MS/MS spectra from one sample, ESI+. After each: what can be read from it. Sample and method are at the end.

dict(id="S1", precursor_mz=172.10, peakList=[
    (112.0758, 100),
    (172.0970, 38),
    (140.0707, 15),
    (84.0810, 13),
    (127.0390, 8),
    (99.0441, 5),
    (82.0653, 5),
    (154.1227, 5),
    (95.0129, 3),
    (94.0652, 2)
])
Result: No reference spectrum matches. No formula scored well. Elutes at 202 s.

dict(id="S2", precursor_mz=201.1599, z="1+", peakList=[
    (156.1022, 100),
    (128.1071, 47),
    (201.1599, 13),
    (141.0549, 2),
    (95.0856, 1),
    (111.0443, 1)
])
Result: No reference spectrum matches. No formula scored well. Small ions: 156.1022 C8H14NO2+, 128.1071 C7H14NO+. Elutes at 206 s.

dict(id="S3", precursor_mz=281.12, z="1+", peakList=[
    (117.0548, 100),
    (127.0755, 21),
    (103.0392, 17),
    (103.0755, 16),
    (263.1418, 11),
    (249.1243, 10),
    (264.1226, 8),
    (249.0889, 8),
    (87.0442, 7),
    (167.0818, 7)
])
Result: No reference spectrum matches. No formula scored well. Small ions: 127.0755 C7H11O2+, 117.0548 C5H9O3+, 103.0755 C5H11O2+, 103.0392 C4H7O3+, 87.0442 C4H7O2+. Elutes at 208 s.

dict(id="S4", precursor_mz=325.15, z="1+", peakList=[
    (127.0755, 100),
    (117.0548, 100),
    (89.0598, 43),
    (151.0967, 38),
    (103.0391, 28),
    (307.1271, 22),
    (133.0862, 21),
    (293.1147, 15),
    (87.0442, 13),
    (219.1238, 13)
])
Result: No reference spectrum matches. No formula scored well. Small ions: 151.0967 C6H15O4+, 133.0862 C6H13O3+, 127.0755 C7H11O2+, 117.0548 C5H9O3+, 103.0391 C4H7O3+, 89.0598 C4H9O2+, 87.0442 C4H7O2+. Elutes at 232 s.

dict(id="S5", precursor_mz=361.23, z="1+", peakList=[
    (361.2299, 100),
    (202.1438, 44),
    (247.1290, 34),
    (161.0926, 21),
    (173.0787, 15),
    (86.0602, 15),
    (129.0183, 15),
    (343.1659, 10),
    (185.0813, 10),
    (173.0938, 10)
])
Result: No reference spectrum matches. No formula scored well. Small ions: 161.0926 C6H13N2O3+, 86.0602 C4H8NO+. Elutes at 234 s.

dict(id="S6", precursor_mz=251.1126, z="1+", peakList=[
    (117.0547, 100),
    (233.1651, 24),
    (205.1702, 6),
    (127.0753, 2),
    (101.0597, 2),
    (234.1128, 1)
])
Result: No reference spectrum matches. No formula scored well. Small ions: 117.0547 C5H9O3+. Elutes at 240 s.

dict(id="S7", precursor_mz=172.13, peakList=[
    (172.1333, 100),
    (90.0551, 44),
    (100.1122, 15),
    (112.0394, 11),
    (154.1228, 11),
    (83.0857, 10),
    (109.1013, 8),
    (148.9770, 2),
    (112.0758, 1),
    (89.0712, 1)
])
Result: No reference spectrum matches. No formula scored well. Small ions: 100.1122 C6H14N+. Elutes at 241 s.

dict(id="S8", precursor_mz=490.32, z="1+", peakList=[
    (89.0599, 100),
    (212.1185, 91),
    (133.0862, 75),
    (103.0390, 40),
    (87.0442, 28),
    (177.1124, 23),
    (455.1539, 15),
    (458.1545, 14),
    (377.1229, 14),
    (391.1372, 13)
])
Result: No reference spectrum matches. No formula scored well. Small ions: 133.0862 C6H13O3+, 103.0390 C4H7O3+, 89.0599 C4H9O2+, 87.0442 C4H7O2+. Elutes at 244 s.

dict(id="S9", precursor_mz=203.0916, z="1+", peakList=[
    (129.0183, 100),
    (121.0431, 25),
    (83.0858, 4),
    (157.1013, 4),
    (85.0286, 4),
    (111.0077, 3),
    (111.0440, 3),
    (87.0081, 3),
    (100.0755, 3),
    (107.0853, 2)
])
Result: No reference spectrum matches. No formula scored well. Elutes at 263 s.

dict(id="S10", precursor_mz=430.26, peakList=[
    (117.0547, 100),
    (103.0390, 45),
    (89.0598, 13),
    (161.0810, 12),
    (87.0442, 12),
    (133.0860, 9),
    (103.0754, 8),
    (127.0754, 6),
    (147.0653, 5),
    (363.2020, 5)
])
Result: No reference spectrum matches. No formula scored well. Small ions: 161.0810 C7H13O4+, 133.0860 C6H13O3+, 127.0754 C7H11O2+, 117.0547 C5H9O3+, 103.0754 C5H11O2+, 103.0390 C4H7O3+, 89.0598 C4H9O2+, 87.0442 C4H7O2+. Elutes at 268 s.

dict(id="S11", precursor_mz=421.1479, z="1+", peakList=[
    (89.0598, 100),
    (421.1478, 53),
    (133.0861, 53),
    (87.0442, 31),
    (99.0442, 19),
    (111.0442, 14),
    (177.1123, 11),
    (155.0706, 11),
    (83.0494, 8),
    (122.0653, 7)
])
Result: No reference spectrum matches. No formula scored well. Small ions: 155.0706 C8H11O3+, 133.0861 C6H13O3+, 111.0442 C6H7O2+, 99.0442 C5H7O2+, 89.0598 C4H9O2+, 87.0442 C4H7O2+, 83.0494 C5H7O+. Elutes at 302 s.

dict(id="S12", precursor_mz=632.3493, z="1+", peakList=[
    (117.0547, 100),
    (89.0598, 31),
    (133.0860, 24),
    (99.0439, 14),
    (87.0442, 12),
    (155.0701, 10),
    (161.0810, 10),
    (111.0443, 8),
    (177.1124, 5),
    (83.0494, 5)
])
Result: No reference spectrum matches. No formula scored well. Small ions: 161.0810 C7H13O4+, 133.0860 C6H13O3+, 117.0547 C5H9O3+, 111.0443 C6H7O2+, 99.0439 C5H7O2+, 89.0598 C4H9O2+, 87.0442 C4H7O2+. Elutes at 302 s.

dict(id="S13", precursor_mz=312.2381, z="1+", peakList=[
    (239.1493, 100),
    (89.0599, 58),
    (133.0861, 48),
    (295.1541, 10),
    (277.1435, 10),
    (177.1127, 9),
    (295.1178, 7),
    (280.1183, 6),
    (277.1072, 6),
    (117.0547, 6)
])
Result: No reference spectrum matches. No formula scored well. Small ions: 89.0599 C4H9O2+. Elutes at 313 s.

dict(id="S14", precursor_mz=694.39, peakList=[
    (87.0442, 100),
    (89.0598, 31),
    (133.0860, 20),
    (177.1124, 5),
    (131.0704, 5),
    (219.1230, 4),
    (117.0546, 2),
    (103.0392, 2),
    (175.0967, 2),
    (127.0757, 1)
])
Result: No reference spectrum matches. No formula scored well. Small ions: 133.0860 C6H13O3+, 89.0598 C4H9O2+, 87.0442 C4H7O2+. Elutes at 330 s.

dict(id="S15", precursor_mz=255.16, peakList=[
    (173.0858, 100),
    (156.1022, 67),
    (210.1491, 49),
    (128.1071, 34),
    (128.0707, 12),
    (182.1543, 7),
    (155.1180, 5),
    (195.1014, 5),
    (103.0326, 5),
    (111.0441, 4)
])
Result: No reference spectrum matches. No formula scored well. Elutes at 342 s.

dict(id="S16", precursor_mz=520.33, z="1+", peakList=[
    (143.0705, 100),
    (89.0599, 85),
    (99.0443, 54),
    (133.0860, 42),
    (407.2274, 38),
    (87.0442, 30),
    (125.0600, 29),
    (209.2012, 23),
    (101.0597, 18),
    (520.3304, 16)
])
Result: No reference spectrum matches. No formula scored well. Small ions: 143.0705 C7H11O3+, 133.0860 C6H13O3+, 125.0600 C7H9O2+, 101.0597 C5H9O2+, 99.0443 C5H7O2+, 89.0599 C4H9O2+, 87.0442 C4H7O2+. Elutes at 345 s.

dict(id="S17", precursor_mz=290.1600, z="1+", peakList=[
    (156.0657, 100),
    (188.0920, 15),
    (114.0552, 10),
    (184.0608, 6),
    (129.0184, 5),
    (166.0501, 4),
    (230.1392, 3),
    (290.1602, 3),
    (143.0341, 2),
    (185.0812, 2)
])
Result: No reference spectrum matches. No formula scored well. Small ions: 156.0657 C7H10NO3+, 114.0552 C5H8NO2+. Elutes at 365 s.

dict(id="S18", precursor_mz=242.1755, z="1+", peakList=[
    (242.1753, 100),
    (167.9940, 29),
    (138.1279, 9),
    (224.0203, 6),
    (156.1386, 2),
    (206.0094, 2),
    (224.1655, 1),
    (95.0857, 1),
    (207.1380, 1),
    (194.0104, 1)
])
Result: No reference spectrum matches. No formula scored well. Small ions: 156.1386 C9H18NO+, 138.1279 C9H16N+. Elutes at 366 s.

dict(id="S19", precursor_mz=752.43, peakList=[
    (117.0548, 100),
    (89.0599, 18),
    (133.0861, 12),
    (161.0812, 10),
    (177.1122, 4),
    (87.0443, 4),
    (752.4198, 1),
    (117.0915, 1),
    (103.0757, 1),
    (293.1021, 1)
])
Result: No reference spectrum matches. No formula scored well. Small ions: 161.0812 C7H13O4+, 133.0861 C6H13O3+, 117.0548 C5H9O3+, 89.0599 C4H9O2+. Elutes at 373 s.

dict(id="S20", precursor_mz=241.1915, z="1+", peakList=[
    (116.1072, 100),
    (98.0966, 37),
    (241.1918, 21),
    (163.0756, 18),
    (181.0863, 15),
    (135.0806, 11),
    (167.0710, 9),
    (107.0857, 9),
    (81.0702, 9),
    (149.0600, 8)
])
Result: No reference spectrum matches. No formula scored well. Small ions: 116.1072 C6H14NO+, 107.0857 C8H11+, 98.0966 C6H12N+, 81.0702 C6H9+. Elutes at 374 s.

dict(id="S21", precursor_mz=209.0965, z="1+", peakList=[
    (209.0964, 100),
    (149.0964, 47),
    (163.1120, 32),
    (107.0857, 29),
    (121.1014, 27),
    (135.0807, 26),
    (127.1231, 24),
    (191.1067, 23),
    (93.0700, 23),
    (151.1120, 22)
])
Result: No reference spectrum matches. No formula scored well. Small ions: 127.1231 C7H15N2+. Elutes at 379 s.

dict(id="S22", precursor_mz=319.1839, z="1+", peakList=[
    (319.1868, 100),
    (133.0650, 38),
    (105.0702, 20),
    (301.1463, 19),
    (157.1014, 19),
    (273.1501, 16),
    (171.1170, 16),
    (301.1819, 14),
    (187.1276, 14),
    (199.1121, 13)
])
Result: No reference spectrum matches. No formula scored well. Small ions: 171.1170 C13H15+, 157.1014 C12H13+, 105.0702 C8H9+. Elutes at 385 s.

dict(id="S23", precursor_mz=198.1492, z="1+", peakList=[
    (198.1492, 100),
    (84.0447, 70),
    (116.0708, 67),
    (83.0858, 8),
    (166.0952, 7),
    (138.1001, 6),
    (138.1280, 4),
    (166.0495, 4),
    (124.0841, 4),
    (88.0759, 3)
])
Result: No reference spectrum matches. No formula scored well. Small ions: 138.1280 C9H16N+, 116.0708 C5H10NO2+, 84.0447 C4H6NO+, 83.0858 C6H11+. Elutes at 387 s.

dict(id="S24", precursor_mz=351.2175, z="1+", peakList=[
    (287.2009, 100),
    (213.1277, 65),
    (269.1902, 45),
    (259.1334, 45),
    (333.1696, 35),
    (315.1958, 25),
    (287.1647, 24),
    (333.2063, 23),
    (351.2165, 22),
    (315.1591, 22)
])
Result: Reads as calcium adduct ion (CaC17H36O3Na+). Elutes at 392 s.

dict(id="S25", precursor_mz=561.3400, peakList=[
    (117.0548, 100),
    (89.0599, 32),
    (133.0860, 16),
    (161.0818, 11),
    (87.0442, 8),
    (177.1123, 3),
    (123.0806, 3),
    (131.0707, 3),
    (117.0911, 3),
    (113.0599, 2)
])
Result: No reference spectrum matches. No formula scored well. Small ions: 133.0860 C6H13O3+, 117.0548 C5H9O3+, 89.0599 C4H9O2+, 87.0442 C4H7O2+. Elutes at 407 s.

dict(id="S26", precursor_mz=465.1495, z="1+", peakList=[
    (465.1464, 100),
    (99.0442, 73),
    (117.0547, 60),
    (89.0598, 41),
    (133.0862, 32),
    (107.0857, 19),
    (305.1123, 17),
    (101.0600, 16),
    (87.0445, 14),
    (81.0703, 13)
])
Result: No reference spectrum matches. No formula scored well. Small ions: 133.0862 C6H13O3+, 117.0547 C5H9O3+, 107.0857 C8H11+, 101.0600 C5H9O2+, 99.0442 C5H7O2+, 89.0598 C4H9O2+, 87.0445 C4H7O2+, 81.0703 C6H9+. Elutes at 419 s.

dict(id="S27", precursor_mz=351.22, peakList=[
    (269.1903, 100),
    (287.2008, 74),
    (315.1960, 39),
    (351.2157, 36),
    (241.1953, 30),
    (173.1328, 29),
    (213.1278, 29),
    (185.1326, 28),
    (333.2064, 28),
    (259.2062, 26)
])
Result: Reads as calcium adduct ion (CaC17H36O3Na+). Elutes at 421 s.

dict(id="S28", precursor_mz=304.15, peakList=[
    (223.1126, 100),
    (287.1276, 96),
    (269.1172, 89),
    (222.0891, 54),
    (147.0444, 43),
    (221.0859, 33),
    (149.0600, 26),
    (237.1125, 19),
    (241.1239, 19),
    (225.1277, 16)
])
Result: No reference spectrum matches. No formula scored well. Elutes at 429 s.

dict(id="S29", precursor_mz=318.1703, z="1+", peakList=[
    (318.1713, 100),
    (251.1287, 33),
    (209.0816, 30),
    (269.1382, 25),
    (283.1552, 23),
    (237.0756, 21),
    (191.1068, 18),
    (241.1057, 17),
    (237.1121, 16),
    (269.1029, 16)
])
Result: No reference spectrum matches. No formula scored well. Elutes at 432 s.

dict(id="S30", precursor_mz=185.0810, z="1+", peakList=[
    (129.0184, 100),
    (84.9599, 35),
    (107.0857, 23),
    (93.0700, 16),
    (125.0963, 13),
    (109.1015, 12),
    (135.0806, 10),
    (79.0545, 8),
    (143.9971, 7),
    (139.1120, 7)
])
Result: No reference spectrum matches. No formula scored well. Small ions: 135.0806 C9H11O+, 129.0184 C5H5O4+, 125.0963 C8H13O+, 109.1015 C8H13+, 107.0857 C8H11+, 93.0700 C7H9+, 79.0545 C6H7+. Elutes at 442 s.

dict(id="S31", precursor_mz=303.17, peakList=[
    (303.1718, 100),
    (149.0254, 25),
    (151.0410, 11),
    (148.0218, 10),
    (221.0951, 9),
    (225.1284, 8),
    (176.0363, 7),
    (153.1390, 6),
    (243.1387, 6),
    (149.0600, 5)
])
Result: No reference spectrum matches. No formula scored well. Small ions: 153.1390 C9H17N2+. Elutes at 449 s.

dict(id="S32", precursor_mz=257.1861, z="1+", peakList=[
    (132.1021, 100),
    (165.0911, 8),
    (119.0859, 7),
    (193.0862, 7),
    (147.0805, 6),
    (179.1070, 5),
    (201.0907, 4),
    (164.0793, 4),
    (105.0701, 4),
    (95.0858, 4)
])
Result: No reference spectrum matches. No formula scored well. Small ions: 132.1021 C6H14NO2+, 119.0859 C9H11+. Elutes at 450 s.

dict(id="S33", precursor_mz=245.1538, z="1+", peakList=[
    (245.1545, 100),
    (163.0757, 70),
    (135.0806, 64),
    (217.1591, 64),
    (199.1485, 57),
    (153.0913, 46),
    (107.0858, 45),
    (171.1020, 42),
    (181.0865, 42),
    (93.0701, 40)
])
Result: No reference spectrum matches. No formula scored well. Small ions: 135.0806 C9H11O+, 107.0858 C8H11+, 93.0701 C7H9+. Elutes at 455 s.

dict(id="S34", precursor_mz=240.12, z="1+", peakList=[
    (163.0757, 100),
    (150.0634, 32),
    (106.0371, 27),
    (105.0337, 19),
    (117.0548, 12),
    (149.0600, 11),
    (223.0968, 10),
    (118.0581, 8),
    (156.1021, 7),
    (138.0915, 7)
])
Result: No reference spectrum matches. No formula scored well. Small ions: 156.1021 C8H14NO2+, 117.0548 C5H9O3+. Elutes at 456 s.

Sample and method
Source given for the study: environmental samples
Instrument: Q Exactive
Extract: solid-phase extraction (PPL)
Setting: coral reef, Moorea
Material: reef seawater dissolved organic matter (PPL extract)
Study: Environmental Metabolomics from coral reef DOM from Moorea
